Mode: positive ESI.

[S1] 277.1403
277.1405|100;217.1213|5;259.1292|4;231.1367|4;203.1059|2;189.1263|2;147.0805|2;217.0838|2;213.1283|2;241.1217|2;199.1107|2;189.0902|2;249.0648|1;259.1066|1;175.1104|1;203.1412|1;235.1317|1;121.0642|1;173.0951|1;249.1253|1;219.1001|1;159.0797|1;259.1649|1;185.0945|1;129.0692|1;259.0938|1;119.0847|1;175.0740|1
Best ion formula, uncertain: C14H22NaO4+. A better scan would help confirm this. (p = 0.81). Retention 9.8 min.
Peak formulas, by exact mass: 119.0847: C9H11+ (C5H11NaO4 lost); 121.0642: C8H9O+ (C6H13NaO3 lost); 129.0692: C10H9+ (C4H13NaO4 lost); 147.0805: C10H11O+ (C4H11NaO3 lost); 159.0797: C11H11O+ (C3H11NaO3 lost); 173.0951: C12H13O+ (C2H9NaO3 lost); 175.0740: C11H11O2+ (C3H11NaO2 lost); 175.1104: C12H15O+ (C2H7NaO3 lost); 189.0902: C12H13O2+ (C2H9NaO2 lost); 189.1263: C13H17O+ (CH5NaO3 lost); 199.1107: C14H15O+ (H7NaO3 lost); 203.1059: C13H15O2+ (CH7NaO2 lost); 217.0838: C11H14NaO3+ (C3H8O lost); 217.1213: C14H17O2+ (H5NaO2 lost); 235.1317: C14H19O3+ (H3NaO lost); 259.1292: C14H20NaO3+ (H2O lost); 277.1405: precursor

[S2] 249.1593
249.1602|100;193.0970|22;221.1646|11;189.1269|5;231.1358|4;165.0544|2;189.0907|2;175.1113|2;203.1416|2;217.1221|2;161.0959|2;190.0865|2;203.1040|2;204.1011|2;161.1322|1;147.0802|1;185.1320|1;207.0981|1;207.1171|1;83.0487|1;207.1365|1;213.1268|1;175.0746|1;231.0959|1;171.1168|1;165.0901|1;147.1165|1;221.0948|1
Best ion formula, uncertain: C14H21N2O2+. This ion alone may not settle the call. (p = 0.88). Retention 11.3 min.
Peak formulas, by exact mass: 83.0487: C5H7O+ (C9H14N2O lost); 147.0802: C10H11O+ (C4H10N2O lost); 147.1165: C11H15+ (C3H6N2O2 lost); 161.0959: C11H13O+ (C3H8N2O lost); 161.1322: C12H17+ (C2H4N2O2 lost); 165.0901: C10H13O2+ (C4H8N2 lost); 171.1168: C13H15+ (CH6N2O2 lost); 175.0746: C11H11O2+ (C3H10N2 lost); 175.1113: C12H15O+ (C2H6N2O lost); 189.0907: C12H13O2+ (C2H8N2 lost); 189.1269: C13H17O+ (CH4N2O lost); 190.0865: C11H12NO2+ (C3H9N lost); 193.0970: C10H13N2O2+ (C4H8 lost); 204.1011: C12H14NO2+ (C2H7N lost); 221.1646: C13H21N2O+ (CO lost); 249.1602: precursor

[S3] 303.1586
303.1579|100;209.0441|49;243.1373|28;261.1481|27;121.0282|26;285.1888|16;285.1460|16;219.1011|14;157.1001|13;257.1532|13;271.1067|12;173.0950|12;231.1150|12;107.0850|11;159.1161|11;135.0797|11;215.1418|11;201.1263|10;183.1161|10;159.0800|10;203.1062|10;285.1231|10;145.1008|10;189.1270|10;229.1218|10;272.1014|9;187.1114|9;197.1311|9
Ion formula C18H23O4+; adduct and structure open. (p = 0.96). Retention 13.0 min.
Peak formulas, by exact mass: 107.0850: C8H11+ (C10H12O4 lost); 121.0282: C7H5O2+ (C11H18O2 lost); 135.0797: C9H11O+ (C9H12O3 lost); 145.1008: C11H13+ (C7H10O4 lost); 157.1001: C12H13+ (C6H10O4 lost); 159.0800: C11H11O+ (C7H12O3 lost); 159.1161: C12H15+ (C6H8O4 lost); 173.0950: C12H13O+ (C6H10O3 lost); 183.1161: C14H15+ (C4H8O4 lost); 187.1114: C13H15O+ (C5H8O3 lost); 189.1270: C13H17O+ (C5H6O3 lost); 197.1311: C15H17+ (C3H6O4 lost); 201.1263: C14H17O+ (C4H6O3 lost); 203.1062: C13H15O2+ (C5H8O2 lost); 215.1418: C15H19O+ (C3H4O3 lost); 219.1011: C13H15O3+ (C5H8O lost); 229.1218: C15H17O2+ (C3H6O2 lost); 243.1373: C16H19O2+ (C2H4O2 lost); 257.1532: C17H21O2+ (CH2O2 lost); 261.1481: C16H21O3+ (C2H2O lost); 303.1579: precursor

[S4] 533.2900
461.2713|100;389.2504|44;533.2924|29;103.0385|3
Best ion formula, uncertain: C24H46NaO11+. (p = 0.67). Retention 13.9 min.
Peak formulas, by exact mass: 389.2504: C18H38NaO7+ (C6H8O4 lost); 461.2713: C21H42NaO9+ (C3H4O2 lost); 533.2924: precursor

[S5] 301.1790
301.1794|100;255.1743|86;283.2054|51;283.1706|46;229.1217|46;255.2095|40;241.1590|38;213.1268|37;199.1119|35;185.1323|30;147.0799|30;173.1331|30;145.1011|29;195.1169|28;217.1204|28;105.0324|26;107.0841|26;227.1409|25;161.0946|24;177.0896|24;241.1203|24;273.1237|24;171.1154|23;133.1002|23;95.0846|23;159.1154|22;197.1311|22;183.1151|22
Ion formula C19H25O3+; adduct and structure open. Retention 17.4 min.

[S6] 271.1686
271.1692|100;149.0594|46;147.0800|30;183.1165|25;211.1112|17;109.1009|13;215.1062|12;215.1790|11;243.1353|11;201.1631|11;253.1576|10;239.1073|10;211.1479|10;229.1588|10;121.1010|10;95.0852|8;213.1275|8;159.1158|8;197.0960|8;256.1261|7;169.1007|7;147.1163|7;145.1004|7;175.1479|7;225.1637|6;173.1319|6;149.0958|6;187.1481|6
Ion formula C18H23O2+; adduct and structure open. A better scan would help confirm this. (p = 0.95). Retention 18.7 min.
Peak formulas, by exact mass: 95.0852: C7H11+ (C11H12O2 lost); 109.1009: C8H13+ (C10H10O2 lost); 121.1010: C9H13+ (C9H10O2 lost); 145.1004: C11H13+ (C7H10O2 lost); 147.0800: C10H11O+ (C8H12O lost); 147.1163: C11H15+ (C7H8O2 lost); 149.0594: C9H9O2+ (C9H14 lost); 149.0958: C10H13O+ (C8H10O lost); 159.1158: C12H15+ (C6H8O2 lost); 169.1007: C13H13+ (C5H10O2 lost); 173.1319: C13H17+ (C5H6O2 lost); 175.1479: C13H19+ (C5H4O2 lost); 183.1165: C14H15+ (C4H8O2 lost); 187.1481: C14H19+ (C4H4O2 lost); 197.0960: C14H13O+ (C4H10O lost); 201.1631: C15H21+ (C3H2O2 lost); 211.1112: C15H15O+ (C3H8O lost); 211.1479: C16H19+ (C2H4O2 lost); 213.1275: C15H17O+ (C3H6O lost); 215.1062: C14H15O2+ (C4H8 lost); 215.1790: C16H23+ (C2O2 lost); 225.1637: C17H21+ (CH2O2 lost); 229.1588: C16H21O+ (C2H2O lost); 253.1576: C18H21O+ (H2O lost); 271.1692: precursor

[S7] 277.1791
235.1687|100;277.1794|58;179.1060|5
Likely formula C17H24O3 ([M+H]+, ion C17H25O3+). (p = 0.73). Retention 18.9 min.
Ranked candidates for C17H24O3 [M+H]+: (3,6-ditert-butyl-2-formylphenyl) acetate, CC(=O)Oc1c(C(C)(C)C)ccc(C(C)(C)C)c1C=O, p=9%; (2,6-ditert-butyl-4-formylphenyl) acetate, CC(=O)Oc1c(C(C)(C)C)cc(C=O)cc1C(C)(C)C, p=4%; CC(=O)OC=C1C=C(C(C)(C)C)C(=O)C(C(C)(C)C)=C1, p=3%; none of these, p=84%
Peak formulas, by exact mass: 179.1060: C11H15O2+ (C6H10O lost); 235.1687: C15H23O2+ (C2H2O lost); 277.1794: precursor

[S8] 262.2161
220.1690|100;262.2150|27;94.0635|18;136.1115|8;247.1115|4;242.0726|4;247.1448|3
Best ion formula, uncertain: C17H28NO+. This ion alone may not settle the call. (p = 0.76). Retention 19.4 min.
Peak formulas, by exact mass: 136.1115: C9H14N+ (C8H14O lost); 220.1690: C14H22NO+ (C3H6 lost); 262.2150: precursor

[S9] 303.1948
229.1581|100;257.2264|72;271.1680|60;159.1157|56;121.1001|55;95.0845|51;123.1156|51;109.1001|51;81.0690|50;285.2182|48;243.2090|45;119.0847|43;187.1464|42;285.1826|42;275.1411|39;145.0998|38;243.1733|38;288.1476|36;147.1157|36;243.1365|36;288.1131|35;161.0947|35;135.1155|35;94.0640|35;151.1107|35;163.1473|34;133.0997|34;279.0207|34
Best ion formula, uncertain: C19H27O3+. Possibly formed in the source. (p = 0.54). Retention 19.7 min.
Peak formulas, by exact mass: 81.0690: C6H9+; 95.0845: C7H11+; 109.1001: C8H13+ (C11H14O3 lost); 119.0847: C9H11+ (C10H16O3 lost); 121.1001: C9H13+ (C10H14O3 lost); 123.1156: C9H15+ (C10H12O3 lost); 135.1155: C10H15+ (C9H12O3 lost); 147.1157: C11H15+ (C8H12O3 lost); 151.1107: C10H15O+ (C9H12O2 lost); 159.1157: C12H15+ (C7H12O3 lost); 163.1473: C12H19+ (C7H8O3 lost); 229.1581: C16H21O+ (C3H6O2 lost); 243.1365: C16H19O2+ (C3H8O lost); 243.1733: C17H23O+ (C2H4O2 lost); 271.1680: C18H23O2+ (CH4O lost)

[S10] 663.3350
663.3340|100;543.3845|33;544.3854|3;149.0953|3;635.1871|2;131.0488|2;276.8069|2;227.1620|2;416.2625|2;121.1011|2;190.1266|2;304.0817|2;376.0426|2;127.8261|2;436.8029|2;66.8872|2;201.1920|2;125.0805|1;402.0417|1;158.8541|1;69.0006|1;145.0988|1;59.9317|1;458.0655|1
Small ions: 149.0953 C10H13O+, 121.1011 C9H13+. No formula scored well. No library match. Retention 21.4 min.

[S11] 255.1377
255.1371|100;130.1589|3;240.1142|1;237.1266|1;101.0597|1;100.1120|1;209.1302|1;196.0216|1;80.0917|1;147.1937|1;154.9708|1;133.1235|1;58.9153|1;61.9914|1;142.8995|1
Best ion formula, uncertain: C17H19O2+. This spectrum alone may not be enough to confirm it. Retention 22.5 min.

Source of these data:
Source given for the study: environmental samples
Acquired on: Q Exactive
Preparation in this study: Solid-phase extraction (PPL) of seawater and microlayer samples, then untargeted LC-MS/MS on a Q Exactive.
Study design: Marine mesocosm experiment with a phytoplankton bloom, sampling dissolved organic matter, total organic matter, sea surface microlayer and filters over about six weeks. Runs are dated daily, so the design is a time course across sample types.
Material: dissolved organic matter
Extract: solid-phase extraction (PPL)
Setting: seaspray mesocosm
Data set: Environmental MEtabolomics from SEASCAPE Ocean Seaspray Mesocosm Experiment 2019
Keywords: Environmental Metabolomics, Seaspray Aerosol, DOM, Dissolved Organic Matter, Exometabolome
